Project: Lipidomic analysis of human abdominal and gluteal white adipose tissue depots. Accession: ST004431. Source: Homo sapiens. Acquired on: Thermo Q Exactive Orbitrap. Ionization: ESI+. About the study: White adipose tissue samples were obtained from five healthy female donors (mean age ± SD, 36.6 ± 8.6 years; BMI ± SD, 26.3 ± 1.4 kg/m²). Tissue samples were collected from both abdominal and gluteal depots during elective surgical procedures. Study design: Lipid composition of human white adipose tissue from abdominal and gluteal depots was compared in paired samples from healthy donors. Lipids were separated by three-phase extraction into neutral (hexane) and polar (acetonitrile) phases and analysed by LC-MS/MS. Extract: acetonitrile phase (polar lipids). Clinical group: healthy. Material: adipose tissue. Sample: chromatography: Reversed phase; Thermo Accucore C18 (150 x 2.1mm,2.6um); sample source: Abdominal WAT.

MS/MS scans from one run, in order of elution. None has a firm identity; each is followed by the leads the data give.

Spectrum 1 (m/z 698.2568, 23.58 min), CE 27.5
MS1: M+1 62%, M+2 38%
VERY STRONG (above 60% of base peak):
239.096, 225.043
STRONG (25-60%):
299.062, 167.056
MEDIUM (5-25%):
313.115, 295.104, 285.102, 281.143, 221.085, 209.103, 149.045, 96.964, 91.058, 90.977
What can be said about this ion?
Reads as siloxane background ion. Estimated probability 0.95.

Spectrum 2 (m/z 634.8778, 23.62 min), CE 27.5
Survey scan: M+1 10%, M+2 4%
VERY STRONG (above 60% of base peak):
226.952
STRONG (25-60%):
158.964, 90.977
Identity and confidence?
Reads as inorganic or metal-containing ion. Estimated probability 0.80.

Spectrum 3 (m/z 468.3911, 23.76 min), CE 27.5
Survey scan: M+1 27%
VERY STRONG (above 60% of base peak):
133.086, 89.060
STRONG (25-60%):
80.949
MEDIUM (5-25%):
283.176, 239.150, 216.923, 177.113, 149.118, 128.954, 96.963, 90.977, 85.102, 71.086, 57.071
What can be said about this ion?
Likely formula C24H50O7 ([M+NH4]+, ion C24H54NO7+). Likely class: Organooxygen compounds. Estimated probability 0.78.
Annotated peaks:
  m/z 283.176 C12H27O7+
  m/z 239.150 C10H23O6+
  m/z 149.118 C7H17O3+
  m/z 85.102 C6H13+
  m/z 71.086 C5H11+
  m/z 57.071 C4H9+
Possible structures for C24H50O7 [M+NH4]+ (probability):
  Hexaethylene glycol monododecyl ether, CCCCCCCCCCCCOCCOCCOCCOCCOCCOCCO 36%
  other 64%

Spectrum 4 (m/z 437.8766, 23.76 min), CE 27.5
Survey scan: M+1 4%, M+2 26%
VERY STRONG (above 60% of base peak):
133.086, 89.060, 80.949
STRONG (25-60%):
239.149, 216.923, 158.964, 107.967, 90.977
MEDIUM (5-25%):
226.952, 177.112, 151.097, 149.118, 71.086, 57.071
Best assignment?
By mass alone: 151.097 C6H15O4+, 149.118 C7H17O3+, 133.086 C6H13O3+, 89.060 C4H9O2+. Possible markers: 133.086 (polyethylene glycol unit), 89.060 (polyethylene glycol unit).

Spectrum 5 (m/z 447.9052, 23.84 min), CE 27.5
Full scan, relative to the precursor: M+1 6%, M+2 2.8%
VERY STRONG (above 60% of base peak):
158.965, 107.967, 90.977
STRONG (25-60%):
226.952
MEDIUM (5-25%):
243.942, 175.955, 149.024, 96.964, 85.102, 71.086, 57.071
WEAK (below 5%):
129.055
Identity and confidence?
Reads as inorganic or metal-containing ion. Estimated probability 0.80.

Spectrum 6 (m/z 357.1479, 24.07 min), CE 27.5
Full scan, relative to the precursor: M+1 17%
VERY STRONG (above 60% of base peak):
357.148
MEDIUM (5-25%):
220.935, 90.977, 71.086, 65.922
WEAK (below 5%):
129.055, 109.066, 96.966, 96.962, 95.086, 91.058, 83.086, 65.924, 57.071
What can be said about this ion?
By mass alone: 129.055 C6H9O3+, 109.066 C7H9O+, 95.086 C7H11+, 83.086 C6H11+.

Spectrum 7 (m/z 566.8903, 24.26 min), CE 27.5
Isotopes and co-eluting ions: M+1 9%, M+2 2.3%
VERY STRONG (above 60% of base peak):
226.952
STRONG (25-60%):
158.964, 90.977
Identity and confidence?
Reads as salt cluster ion (C8O8F12Na5+). Estimated probability 0.82.

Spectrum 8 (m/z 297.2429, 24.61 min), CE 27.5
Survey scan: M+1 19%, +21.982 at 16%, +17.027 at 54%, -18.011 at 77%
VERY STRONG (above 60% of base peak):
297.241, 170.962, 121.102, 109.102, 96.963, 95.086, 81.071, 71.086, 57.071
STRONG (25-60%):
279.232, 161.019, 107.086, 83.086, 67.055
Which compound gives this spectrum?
Mass differences fit H2O to 279.232. By mass alone: 121.102 C9H13+, 109.102 C8H13+, 107.086 C8H11+, 95.086 C7H11+, 83.086 C6H11+, 81.071 C6H9+.

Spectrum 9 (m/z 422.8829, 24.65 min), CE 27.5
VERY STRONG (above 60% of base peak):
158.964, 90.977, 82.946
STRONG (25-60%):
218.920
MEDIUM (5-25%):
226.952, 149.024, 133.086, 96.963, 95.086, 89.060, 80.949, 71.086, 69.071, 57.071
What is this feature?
Reads as inorganic or metal-containing ion. Estimated probability 0.80. The spectrum may be mixed.

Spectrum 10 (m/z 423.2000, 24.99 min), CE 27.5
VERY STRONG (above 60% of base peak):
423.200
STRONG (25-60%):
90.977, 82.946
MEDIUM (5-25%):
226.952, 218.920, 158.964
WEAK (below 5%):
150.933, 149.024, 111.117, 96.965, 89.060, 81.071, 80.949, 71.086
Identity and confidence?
The ion is C20H32NaO8+. Another ion of the same compound would help confirm this. The spectrum may be mixed.

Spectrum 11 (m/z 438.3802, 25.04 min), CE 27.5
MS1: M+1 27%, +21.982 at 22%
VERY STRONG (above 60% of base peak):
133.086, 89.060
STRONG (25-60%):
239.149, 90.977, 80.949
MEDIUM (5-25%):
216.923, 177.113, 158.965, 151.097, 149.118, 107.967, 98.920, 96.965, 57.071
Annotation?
Likely formula C23H48O6 ([M+NH4]+, ion C23H52NO6+). Likely class: Organooxygen compounds. Estimated probability 0.90.
Annotated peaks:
  m/z 239.149 C10H23O6+
  m/z 151.097 C6H15O4+
  m/z 149.118 C7H17O3+
  m/z 57.071 C4H9+
Possible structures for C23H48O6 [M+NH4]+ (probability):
  2-[2-[2-[2-(2-tridecoxyethoxy)ethoxy]ethoxy]ethoxy]ethanol, CCCCCCCCCCCCCOCCOCCOCCOCCOCCO 30%
  CCCCCCCCCCCC(C)OCCOCCOCCOCCOCCO (in silico) 7%
  other 63%

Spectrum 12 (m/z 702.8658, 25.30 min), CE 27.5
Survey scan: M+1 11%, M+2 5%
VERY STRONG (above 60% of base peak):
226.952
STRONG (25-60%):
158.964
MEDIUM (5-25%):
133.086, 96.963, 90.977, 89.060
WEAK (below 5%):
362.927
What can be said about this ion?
By mass alone: 133.086 C6H13O3+, 89.060 C4H9O2+.

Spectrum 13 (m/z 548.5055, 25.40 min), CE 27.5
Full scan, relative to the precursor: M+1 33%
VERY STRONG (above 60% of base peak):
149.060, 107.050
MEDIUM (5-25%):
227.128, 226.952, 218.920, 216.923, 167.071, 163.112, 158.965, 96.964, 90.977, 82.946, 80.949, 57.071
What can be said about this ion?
Likely Irganox 1076, CCCCCCCCCCCCCCCCCCOC(=O)CCc1cc(C(C)(C)C)c(O)c(C(C)(C)C)c1 or a close isomer (C35H62O3, [M+NH4]+). Likely class: Fatty Acyls. Estimated probability 0.82.
Annotated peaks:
  m/z 167.071 C9H11O3+
  m/z 163.112 C11H15O+
  m/z 149.060 C9H9O2+
  m/z 107.050 C7H7O+
  m/z 57.071 C4H9+
Possible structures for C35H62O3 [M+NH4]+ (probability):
  Irganox 1076, CCCCCCCCCCCCCCCCCCOC(=O)CCc1cc(C(C)(C)C)c(O)c(C(C)(C)C)c1 82%
  other 18%

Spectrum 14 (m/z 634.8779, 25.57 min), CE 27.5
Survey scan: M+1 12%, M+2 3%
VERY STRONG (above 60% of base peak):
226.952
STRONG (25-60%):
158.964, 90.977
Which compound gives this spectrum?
Reads as inorganic or metal-containing ion. Estimated probability 0.80.

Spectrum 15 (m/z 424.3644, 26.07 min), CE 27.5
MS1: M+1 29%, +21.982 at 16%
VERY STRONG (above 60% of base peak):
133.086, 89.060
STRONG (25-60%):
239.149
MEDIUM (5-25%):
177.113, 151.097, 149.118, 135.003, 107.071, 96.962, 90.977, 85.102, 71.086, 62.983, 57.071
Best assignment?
Likely Laureth-5, CCCCCCCCCCCCOCCOCCOCCOCCOCCO or a close isomer (C22H46O6, [M+NH4]+). Likely class: Organooxygen compounds. Estimated probability 0.86.
Annotated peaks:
  m/z 239.149 C10H23O6+
  m/z 151.097 C6H15O4+
  m/z 149.118 C7H17O3+
  m/z 107.071 C4H11O3+
  m/z 85.102 C6H13+
  m/z 71.086 C5H11+
  m/z 57.071 C4H9+
Possible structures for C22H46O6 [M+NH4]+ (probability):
  Laureth-5, CCCCCCCCCCCCOCCOCCOCCOCCOCCO 28%
  CCCCCCCCCCC(C)OCCOCCOCCOCCOCCO 11%
  other 61%
